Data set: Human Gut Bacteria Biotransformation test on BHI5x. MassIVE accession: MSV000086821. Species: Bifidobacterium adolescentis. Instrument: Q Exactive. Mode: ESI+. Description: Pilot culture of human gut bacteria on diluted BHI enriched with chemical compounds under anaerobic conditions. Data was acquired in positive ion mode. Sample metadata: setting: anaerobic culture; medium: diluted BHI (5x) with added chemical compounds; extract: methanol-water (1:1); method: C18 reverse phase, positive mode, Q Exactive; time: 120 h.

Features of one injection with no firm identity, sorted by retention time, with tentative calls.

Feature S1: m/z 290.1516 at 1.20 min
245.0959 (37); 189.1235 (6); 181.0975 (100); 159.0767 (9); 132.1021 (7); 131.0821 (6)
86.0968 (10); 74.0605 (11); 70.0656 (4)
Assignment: Fragments with one fitting formula: 159.0767 C6H11N2O3+, 132.1021 C6H14NO2+, 131.0821 C5H11N2O2+, 86.0968 C5H12N+, 74.0605 C3H8NO+.

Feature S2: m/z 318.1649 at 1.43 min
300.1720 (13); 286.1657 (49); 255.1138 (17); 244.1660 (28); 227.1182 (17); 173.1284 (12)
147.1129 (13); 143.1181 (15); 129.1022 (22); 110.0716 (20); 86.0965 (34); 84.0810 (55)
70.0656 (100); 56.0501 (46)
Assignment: Fragments with one fitting formula: 173.1284 C8H17N2O2+, 147.1129 C6H15N2O2+, 143.1181 C7H15N2O+, 129.1022 C6H13N2O+, 110.0716 C5H8N3+, 86.0965 C5H12N+, 84.0810 C5H10N+, 70.0656 C4H8N+. Possible markers: 110.0716 (histidine immonium), 86.0965 (leucine or isoleucine immonium), 84.0810 (lysine or pipecolate immonium).

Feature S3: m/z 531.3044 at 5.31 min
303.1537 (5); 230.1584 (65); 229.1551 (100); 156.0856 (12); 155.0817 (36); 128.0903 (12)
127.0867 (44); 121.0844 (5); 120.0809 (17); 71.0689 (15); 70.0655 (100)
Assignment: Fragments with one fitting formula: 155.0817 C7H11N2O2+, 127.0867 C6H11N2O+, 120.0809 C8H10N+, 70.0655 C4H8N+. Possible markers: 120.0809 (phenylalanine immonium), 70.0655 (proline immonium).

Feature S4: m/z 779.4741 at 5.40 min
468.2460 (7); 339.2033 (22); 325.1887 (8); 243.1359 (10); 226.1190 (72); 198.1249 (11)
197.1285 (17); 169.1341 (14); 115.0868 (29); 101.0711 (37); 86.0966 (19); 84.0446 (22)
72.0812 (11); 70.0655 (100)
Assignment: Fragments with one fitting formula: 169.1341 C9H17N2O+, 115.0868 C5H11N2O+, 101.0711 C4H9N2O+, 86.0966 C5H12N+, 84.0446 C4H6NO+, 72.0812 C4H10N+, 70.0655 C4H8N+. Possible markers: 86.0966 (leucine or isoleucine immonium), 84.0446 (glutamate or glutamine fragment), 70.0655 (proline immonium).

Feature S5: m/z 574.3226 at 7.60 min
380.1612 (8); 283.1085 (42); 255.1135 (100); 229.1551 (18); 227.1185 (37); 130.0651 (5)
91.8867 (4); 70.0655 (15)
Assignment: Fragments with one fitting formula: 130.0651 C9H8N+, 70.0655 C4H8N+.

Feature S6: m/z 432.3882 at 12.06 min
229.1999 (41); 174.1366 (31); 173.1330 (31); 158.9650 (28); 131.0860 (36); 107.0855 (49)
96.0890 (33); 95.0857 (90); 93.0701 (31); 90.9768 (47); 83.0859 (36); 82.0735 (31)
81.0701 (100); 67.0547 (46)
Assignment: Fragments with one fitting formula: 173.1330 C13H17+, 131.0860 C10H11+, 107.0855 C8H11+, 95.0857 C7H11+, 93.0701 C7H9+, 83.0859 C6H11+, 81.0701 C6H9+, 67.0547 C5H7+.
